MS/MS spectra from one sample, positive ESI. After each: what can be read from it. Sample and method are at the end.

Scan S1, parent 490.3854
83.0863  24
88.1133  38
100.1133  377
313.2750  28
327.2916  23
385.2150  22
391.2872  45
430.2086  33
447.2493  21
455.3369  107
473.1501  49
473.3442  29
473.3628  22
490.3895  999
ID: Best ion formula, uncertain: C30H52NO4+. RT = 114 s.
Annotated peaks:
490.3895: precursor
473.3628: C30H49O4+
391.2872: C24H39O4+
327.2916: C20H39O3+
313.2750: C19H37O3+
100.1133: C6H14N+
88.1133: C5H14N+
83.0863: C6H11+

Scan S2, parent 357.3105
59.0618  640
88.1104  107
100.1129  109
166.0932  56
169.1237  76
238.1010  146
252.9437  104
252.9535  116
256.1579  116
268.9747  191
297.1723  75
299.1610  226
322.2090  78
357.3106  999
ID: Best ion formula, uncertain: C20H41N2O3+. RT = 58 s

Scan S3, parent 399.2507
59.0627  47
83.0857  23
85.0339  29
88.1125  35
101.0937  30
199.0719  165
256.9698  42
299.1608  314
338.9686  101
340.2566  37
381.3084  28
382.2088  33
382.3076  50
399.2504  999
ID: Composition C18H40O7P+; not identified further. A better scan would help confirm this. RT = 69 s

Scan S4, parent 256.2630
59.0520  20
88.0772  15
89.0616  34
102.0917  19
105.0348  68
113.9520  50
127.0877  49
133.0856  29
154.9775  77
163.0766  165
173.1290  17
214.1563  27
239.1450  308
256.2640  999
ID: Best ion formula, uncertain: C16H34NO+. RT = 150 s

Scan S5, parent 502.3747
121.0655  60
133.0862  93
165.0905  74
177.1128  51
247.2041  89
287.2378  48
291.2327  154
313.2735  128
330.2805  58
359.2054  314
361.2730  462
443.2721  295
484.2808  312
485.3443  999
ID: Composition C27H52NO7+; not identified further. RT = 86 s

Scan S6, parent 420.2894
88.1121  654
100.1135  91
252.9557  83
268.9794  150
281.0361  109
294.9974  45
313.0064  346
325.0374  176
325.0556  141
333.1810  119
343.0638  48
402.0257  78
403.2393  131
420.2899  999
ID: Small ions: 100.1135 C6H14N+, 88.1121 C5H14N+. No formula scored well. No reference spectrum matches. RT = 69 s

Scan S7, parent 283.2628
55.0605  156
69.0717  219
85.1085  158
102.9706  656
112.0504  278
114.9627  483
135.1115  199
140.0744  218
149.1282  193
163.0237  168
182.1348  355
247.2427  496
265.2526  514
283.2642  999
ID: Composition C18H35O2+; not identified further. Some main peaks are unassigned, so the spectrum may be mixed. RT = 152 s

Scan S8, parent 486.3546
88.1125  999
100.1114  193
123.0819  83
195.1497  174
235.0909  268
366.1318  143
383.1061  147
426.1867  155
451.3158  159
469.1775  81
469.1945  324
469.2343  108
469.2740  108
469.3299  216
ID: Neutral losses: NH3 to 469.3299. Small ions: 123.0819 C8H11O+, 100.1114 C6H14N+, 88.1125 C5H14N+. No formula scored well. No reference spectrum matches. RT = 69 s

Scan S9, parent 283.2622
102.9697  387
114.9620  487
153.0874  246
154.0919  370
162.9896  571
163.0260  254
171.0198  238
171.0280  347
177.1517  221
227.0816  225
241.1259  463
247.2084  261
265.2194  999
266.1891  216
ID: No formula scored well. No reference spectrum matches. RT = 58 s

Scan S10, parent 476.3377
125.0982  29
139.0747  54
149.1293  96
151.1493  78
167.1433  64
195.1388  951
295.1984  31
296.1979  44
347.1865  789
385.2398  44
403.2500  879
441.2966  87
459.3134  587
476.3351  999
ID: Likely formula C28H42O5 ([M+NH4]+, ion C28H46NO5+). RT = 140 s.
Annotated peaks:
476.3351: precursor
459.3134: C28H43O5+
403.2500: C24H35O5+
347.1865: C20H27O5+
195.1388: C12H19O2+
167.1433: C11H19O+
151.1493: C11H19+

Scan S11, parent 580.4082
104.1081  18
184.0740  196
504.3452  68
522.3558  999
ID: Best ion formula, uncertain: C28H59N3O7P+. A better scan would help confirm this. RT = 110 s.
Annotated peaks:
522.3558: C26H53NO7P+
504.3452: C26H51NO6P+
184.0740: C5H15NO4P+

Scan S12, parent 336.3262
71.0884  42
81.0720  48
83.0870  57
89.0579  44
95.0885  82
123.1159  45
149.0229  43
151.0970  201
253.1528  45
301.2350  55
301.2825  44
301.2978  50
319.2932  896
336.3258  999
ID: Best ion formula, uncertain: C22H42NO+. RT = 111 s

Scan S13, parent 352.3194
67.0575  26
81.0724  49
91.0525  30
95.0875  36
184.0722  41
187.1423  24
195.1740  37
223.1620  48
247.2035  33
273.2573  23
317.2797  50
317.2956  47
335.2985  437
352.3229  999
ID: Composition C22H42NO2+; not identified further. A better scan would help confirm this. RT = 119 s

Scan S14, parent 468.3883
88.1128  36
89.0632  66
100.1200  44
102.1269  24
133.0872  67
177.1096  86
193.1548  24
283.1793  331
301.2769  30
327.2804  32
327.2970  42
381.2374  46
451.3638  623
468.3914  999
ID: Best ion formula, uncertain: C24H54NO7+. This spectrum alone may not be enough to confirm it. RT = 106 s.
Annotated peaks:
468.3914: precursor
451.3638: C24H51O7+

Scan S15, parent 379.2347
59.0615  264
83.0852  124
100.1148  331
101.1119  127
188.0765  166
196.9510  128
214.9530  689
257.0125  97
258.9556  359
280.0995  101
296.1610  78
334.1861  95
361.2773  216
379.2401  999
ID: Small ions: 83.0852 C6H11+, 59.0615 C2H7N2+. No formula scored well. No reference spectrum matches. RT = 69 s

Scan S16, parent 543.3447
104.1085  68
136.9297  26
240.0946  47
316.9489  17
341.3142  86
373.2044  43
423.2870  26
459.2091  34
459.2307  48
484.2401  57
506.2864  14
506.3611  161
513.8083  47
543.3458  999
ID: Small ions: 104.1085 C5H14NO+. Often a marker: 104.1085 (choline); isomers are possible. No formula scored well. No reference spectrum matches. RT = 135 s

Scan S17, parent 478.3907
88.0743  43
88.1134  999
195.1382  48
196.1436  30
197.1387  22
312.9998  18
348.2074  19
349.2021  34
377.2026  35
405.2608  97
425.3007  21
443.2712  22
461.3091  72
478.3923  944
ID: Best ion formula, uncertain: C29H52NO4+. A better scan would help confirm this. RT = 140 s.
Annotated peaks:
478.3923: precursor
195.1382: C12H19O2+
88.1134: C5H14N+

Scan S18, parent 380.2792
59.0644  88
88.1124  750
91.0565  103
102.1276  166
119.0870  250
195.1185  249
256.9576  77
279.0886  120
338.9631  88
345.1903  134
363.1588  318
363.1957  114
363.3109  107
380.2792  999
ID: Best ion formula, uncertain: C22H38NO4+. A better scan would help confirm this. RT = 60 s.
Annotated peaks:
380.2792: precursor
195.1185: C15H15+
119.0870: C9H11+
102.1276: C6H16N+
88.1124: C5H14N+

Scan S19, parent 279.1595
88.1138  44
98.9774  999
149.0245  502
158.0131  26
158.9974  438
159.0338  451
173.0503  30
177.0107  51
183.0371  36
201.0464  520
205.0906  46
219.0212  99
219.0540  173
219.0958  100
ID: Likely calcium adduct ion: CaC10H27N2O4+. RT = 136 s

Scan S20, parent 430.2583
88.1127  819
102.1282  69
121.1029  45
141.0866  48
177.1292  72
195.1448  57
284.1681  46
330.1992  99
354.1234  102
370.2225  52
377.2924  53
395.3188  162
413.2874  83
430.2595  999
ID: Small ions: 102.1282 C6H16N+, 88.1127 C5H14N+. No formula scored well. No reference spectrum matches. RT = 59 s

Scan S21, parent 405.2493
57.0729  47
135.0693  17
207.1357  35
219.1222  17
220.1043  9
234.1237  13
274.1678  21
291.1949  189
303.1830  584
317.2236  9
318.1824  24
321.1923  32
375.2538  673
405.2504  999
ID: Tentative formulas, best first: C21H33N4O4+ (score 0.08, explains 87%). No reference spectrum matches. RT = 83 s

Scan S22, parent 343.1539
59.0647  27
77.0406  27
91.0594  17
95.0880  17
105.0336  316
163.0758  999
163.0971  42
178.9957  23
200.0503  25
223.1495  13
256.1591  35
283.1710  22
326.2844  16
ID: Tentatively Di(propylene glycol) dibenzoate, CC(COCC(C)OC(=O)c1ccccc1)OC(=O)c1ccccc1 (C20H22O5, [M+H]+). Likely class: Benzene and substituted derivatives. RT = 56 s.
Candidates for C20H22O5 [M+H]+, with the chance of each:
Di(propylene glycol) dibenzoate, CC(COCC(C)OC(=O)c1ccccc1)OC(=O)c1ccccc1 (0.68)
2-(2-benzoyloxypropoxy)propyl benzoate, CC(COC(=O)c1ccccc1)OCC(C)OC(=O)c1ccccc1 (0.09)
3-(3-benzoyloxypropoxy)propyl benzoate, O=C(OCCCOCCCOC(=O)c1ccccc1)c1ccccc1 (0.08)
2-(1-benzoyloxypropan-2-yloxy)propyl benzoate, CC(COC(=O)c1ccccc1)OC(C)COC(=O)c1ccccc1 (0.08)
other (0.07)
Annotated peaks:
163.0971: C7H15O4+
163.0758: C10H11O2+
105.0336: C7H5O+

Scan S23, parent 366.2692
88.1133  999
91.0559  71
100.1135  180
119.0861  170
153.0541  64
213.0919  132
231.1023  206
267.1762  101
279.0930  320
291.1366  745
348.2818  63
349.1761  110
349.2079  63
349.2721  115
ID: Small ions: 119.0861 C9H11+, 100.1135 C6H14N+, 88.1133 C5H14N+. No formula scored well. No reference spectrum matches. RT = 71 s

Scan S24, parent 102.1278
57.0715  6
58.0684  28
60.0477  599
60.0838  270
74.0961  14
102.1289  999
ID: Best ion formula, uncertain: C6H16N+. RT = 139 s

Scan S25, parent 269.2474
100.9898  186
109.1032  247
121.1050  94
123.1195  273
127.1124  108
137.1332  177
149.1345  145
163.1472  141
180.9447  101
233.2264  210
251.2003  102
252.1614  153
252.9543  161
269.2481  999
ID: Composition C17H33O2+; not identified further. RT = 60 s

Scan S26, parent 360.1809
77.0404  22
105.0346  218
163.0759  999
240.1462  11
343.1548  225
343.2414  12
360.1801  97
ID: [M+NH4]+ of C20H22O5; a weak lead is Di(propylene glycol) dibenzoate, CC(COCC(C)OC(=O)c1ccccc1)OC(=O)c1ccccc1 or something close to it. RT = 56 s.
Candidates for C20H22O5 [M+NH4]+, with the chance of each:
Di(propylene glycol) dibenzoate, CC(COCC(C)OC(=O)c1ccccc1)OC(=O)c1ccccc1 (0.40)
3-(3-benzoyloxypropoxy)propyl benzoate, O=C(OCCCOCCCOC(=O)c1ccccc1)c1ccccc1 (0.08)
2-(2-benzoyloxypropoxy)propyl benzoate, CC(COC(=O)c1ccccc1)OCC(C)OC(=O)c1ccccc1 (0.04)
2-(1-benzoyloxypropan-2-yloxy)propyl benzoate, CC(COC(=O)c1ccccc1)OC(C)COC(=O)c1ccccc1 (0.03)
other (0.45)
Annotated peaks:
360.1801: precursor
343.1548: C20H23O5+
163.0759: C10H11O2+
105.0346: C7H5O+

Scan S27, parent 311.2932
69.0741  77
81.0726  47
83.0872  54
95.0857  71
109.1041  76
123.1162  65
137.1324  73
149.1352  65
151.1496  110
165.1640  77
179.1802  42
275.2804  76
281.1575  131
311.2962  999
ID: Composition C20H39O2+; not identified further. A better scan would help confirm this. RT = 103 s

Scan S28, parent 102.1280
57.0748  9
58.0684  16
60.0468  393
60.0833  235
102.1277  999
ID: Best ion formula, uncertain: C6H16N+. RT = 70 s

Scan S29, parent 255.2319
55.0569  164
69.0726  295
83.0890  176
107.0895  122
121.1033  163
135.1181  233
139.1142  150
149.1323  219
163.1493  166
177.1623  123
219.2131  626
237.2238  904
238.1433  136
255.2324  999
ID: Composition C16H31O2+; not identified further. RT = 126 s

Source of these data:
Source: Mus musculus
Study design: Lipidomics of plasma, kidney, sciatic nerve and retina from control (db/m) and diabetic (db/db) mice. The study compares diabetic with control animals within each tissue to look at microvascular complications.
Health: control
Enos background: +/+
Genotype: db/m
Material: plasma
Data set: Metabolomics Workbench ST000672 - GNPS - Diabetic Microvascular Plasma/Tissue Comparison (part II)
